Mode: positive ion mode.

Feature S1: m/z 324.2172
263.064 | 5; 222.159 | 7; 215.150 | 19; 205.086 | 6; 175.166 | 4; 149.024 | 100 C8H5O3+; 123.955 | 5; 98.018 | 4; 72.086 | 4
Assignment: [M+NH4]+ of C18H26O4; probably Dipentyl phthalate, CCCCCOC(=O)c1ccccc1C(=O)OCCCCC or a near isomer. Likely class: Benzene and substituted derivatives. A better scan would help confirm this. Estimated probability 0.75. Observed at 1.3 min. CE 30.
Candidates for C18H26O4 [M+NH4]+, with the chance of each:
Dipentyl phthalate, CCCCCOC(=O)c1ccccc1C(=O)OCCCCC (20%)
1-O-butyl 2-O-hexyl benzene-1,2-dicarboxylate, CCCCCCOC(=O)c1ccccc1C(=O)OCCCC (8%)
CCCCOC(=O)c1ccccc1C(=O)OCC(CC)CC (5%)
CC(C)CCCOC(=O)c1ccccc1C(=O)OCC(C)C (4%)
1-O-hexyl 2-O-(2-methylpropyl) benzene-1,2-dicarboxylate, CCCCCCOC(=O)c1ccccc1C(=O)OCC(C)C (4%)
other (59%)

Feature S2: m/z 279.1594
149.023 | 100 C8H5O3+; 80.948 | 4
Assignment: Tentatively Dibutyl phthalate, CCCCOC(=O)c1ccccc1C(=O)OCCCC or a related isomer (C16H22O4, [M+H]+). Likely class: Benzene and substituted derivatives. Estimated probability 0.61. Observed at 1.3 min. CE 30.
Candidates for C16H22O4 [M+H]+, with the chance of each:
Dibutyl phthalate, CCCCOC(=O)c1ccccc1C(=O)OCCCC (41%)
Diisobutyl phthalate, CC(C)COC(=O)c1ccccc1C(=O)OCC(C)C (4%)
Octyl hydrogen phthalate, CCCCCCCCOC(=O)c1ccccc1C(=O)O (3%)
other (52%)

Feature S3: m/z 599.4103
599.410 | 100 C40H55O4+ precursor; 507.348 | 46 C33H47O4+; 247.171 | 12; 221.154 | 77 C14H21O2+; 203.143 | 19 C14H19O+; 165.091 | 46 C10H13O2+; 157.102 | 14 C12H13+; 145.102 | 11 C11H13+; 133.101 | 11 C10H13+; 121.101 | 12 C9H13+;
119.086 | 14 C9H11+; 107.086 | 10 C8H11+; 105.070 | 10 C8H9+; 93.070 | 11 C7H9+
Assignment: Best ion formula, uncertain: C40H55O4+. Estimated probability 0.81. Observed at 1.3 min. CE 30.

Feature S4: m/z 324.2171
257.980 | 4; 215.145 | 16; 205.086 | 13; 149.023 | 100 C8H5O3+; 80.948 | 4
Assignment: C18H30NO4+; most likely C18H26O4 as [M+NH4]+. No structure assigned. Likely class: Benzene and substituted derivatives. Estimated probability 0.97. Observed at 1.4 min. CE 30.
Candidates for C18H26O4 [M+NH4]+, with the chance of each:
1-O-butyl 2-O-hexyl benzene-1,2-dicarboxylate, CCCCCCOC(=O)c1ccccc1C(=O)OCCCC (12%)
other (88%)

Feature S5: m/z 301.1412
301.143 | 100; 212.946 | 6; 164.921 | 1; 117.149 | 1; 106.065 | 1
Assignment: Ion formula C16H22NaO4+; adduct and structure open. This ion alone may not settle the call. Observed at 1.3 min. CE 30.

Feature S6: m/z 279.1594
149.023 | 100 C8H5O3+; 80.948 | 4
Assignment: Tentatively Dibutyl phthalate, CCCCOC(=O)c1ccccc1C(=O)OCCCC or a related isomer (C16H22O4, [M+H]+). Likely class: Benzene and substituted derivatives. Estimated probability 0.61. Observed at 1.4 min. CE 30.
Candidates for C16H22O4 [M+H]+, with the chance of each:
Dibutyl phthalate, CCCCOC(=O)c1ccccc1C(=O)OCCCC (47%)
Diisobutyl phthalate, CC(C)COC(=O)c1ccccc1C(=O)OCC(C)C (4%)
Octyl hydrogen phthalate, CCCCCCCCOC(=O)c1ccccc1C(=O)O (3%)
other (46%)

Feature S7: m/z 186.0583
186.058 | 100 C8H12NO2S+ precursor; 168.048 | 2 C8H10NOS+; 106.065 | 6 C7H8N+; 93.057 | 1 C6H7N+•
Assignment: Best ion formula, uncertain: C8H12NO2S+. This spectrum alone may not be enough to confirm it. Estimated probability 0.64. Observed at 1.3 min. CE 30.

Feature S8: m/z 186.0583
186.058 | 100 C8H12NO2S+ precursor; 168.048 | 2 C8H10NOS+; 106.065 | 6 C7H8N+; 93.058 | 1 C6H7N+•
Assignment: Best ion formula, uncertain: C8H12NO2S+. This spectrum alone may not be enough to confirm it. Estimated probability 0.71. Observed at 1.3 min. CE 30.

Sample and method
Organism or sample type: Arabidopsis thaliana
MS platform: Thermo Q Exactive HF hybrid Orbitrap
This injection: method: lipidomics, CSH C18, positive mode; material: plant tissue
Project: Arabidopsis Nit1 knockout metabolomics
